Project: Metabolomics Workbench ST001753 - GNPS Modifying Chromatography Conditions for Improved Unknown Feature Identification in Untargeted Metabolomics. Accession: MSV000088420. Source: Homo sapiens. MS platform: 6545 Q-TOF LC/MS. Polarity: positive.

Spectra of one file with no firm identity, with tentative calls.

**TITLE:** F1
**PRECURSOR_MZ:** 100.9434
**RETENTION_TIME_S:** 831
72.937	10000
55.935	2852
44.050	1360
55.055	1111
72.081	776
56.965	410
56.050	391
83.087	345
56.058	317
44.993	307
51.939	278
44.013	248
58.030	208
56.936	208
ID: Formula: undetermined. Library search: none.

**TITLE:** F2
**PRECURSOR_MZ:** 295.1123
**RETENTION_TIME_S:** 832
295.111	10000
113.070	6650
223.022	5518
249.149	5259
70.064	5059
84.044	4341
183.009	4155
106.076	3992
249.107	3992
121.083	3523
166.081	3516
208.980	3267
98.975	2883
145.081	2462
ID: Mass differences fit CH2O2 to 249.107. By mass alone: 84.044 C4H6NO+. Formula: undetermined. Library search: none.

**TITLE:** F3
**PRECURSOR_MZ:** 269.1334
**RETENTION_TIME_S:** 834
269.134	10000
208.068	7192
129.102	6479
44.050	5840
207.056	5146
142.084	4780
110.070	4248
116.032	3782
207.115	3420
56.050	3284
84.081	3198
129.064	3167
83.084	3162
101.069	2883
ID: By mass alone: 84.081 C5H10N+, 56.050 C3H6N+, 44.050 C2H6N+. Formula: undetermined. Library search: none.

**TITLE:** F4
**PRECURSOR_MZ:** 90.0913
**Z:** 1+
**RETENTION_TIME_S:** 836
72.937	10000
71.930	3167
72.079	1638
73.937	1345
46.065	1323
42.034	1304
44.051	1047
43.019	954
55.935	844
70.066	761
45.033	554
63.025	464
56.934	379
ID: The ion is C4H12NO+. Some main peaks are unassigned, so the spectrum may be mixed.

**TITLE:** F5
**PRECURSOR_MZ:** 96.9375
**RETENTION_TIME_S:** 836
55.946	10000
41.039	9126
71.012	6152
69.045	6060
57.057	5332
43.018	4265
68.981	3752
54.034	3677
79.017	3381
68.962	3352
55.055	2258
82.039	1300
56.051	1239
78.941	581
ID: Formula: undetermined. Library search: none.

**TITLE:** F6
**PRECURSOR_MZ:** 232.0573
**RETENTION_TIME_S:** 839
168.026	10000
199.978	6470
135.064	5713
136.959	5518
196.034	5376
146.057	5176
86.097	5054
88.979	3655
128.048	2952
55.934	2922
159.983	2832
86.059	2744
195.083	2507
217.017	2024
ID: Mass differences fit C3H2O3 to 146.057. By mass alone: 86.059 C4H8NO+. Formula: undetermined. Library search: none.

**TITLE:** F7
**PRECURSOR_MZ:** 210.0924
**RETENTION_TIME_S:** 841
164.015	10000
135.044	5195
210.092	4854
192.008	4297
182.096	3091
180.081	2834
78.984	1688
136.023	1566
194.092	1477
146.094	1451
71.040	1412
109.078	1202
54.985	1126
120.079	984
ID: Mass differences fit CH2O to 180.081. Formula: undetermined. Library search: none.

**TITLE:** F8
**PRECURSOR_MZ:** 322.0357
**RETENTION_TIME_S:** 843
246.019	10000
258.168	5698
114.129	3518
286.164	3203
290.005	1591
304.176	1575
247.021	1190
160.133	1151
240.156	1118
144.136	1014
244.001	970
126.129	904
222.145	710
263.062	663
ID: By mass alone: 114.129 C7H16N+. Formula: undetermined. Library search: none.

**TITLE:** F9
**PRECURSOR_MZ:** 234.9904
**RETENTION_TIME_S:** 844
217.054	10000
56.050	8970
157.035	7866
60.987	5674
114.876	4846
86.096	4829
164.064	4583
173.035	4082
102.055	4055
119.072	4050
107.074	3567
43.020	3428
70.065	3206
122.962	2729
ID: Formula: undetermined. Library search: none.

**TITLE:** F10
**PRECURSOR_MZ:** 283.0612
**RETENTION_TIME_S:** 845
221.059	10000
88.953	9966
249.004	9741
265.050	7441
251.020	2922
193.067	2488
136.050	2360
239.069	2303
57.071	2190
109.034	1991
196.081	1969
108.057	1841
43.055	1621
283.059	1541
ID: Best ion formula, uncertain: C16H11O5+. Some main peaks are unassigned, so the spectrum may be mixed.

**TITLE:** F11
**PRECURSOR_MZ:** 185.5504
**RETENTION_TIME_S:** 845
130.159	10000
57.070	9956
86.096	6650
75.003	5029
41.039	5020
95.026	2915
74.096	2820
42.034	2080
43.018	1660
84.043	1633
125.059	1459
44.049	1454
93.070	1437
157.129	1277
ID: Formula: undetermined. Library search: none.

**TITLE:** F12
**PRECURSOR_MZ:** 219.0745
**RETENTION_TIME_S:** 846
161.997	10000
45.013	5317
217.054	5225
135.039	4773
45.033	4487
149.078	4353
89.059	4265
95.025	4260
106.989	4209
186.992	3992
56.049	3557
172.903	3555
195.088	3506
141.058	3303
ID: By mass alone: 89.059 C4H9O2+, 56.049 C3H6N+, 45.033 C2H5O+. Formula: undetermined. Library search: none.

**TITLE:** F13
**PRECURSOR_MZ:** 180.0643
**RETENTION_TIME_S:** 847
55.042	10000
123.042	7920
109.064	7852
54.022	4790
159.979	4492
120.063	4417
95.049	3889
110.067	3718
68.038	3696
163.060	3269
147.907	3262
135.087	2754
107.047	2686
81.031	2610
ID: Formula: undetermined. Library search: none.

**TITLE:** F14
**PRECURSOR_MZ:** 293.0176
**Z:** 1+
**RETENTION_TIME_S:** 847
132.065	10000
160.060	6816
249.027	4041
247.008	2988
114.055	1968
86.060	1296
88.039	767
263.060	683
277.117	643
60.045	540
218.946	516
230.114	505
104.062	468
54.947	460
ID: Mass differences fit CO2 to 249.027. By mass alone: 114.055 C5H8NO2+, 88.039 C3H6NO2+, 86.060 C4H8NO+, 60.045 C2H6NO+. Formula candidates: C9H10ClN2O7+, score 0.23; C8H10N2O8P+, score 0.10. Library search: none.

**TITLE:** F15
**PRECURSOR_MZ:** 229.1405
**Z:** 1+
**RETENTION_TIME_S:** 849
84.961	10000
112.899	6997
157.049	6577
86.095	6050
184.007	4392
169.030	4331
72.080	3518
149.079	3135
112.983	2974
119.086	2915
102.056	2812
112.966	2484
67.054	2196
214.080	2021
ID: By mass alone: 72.080 C4H10N+. Formula: undetermined. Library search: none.
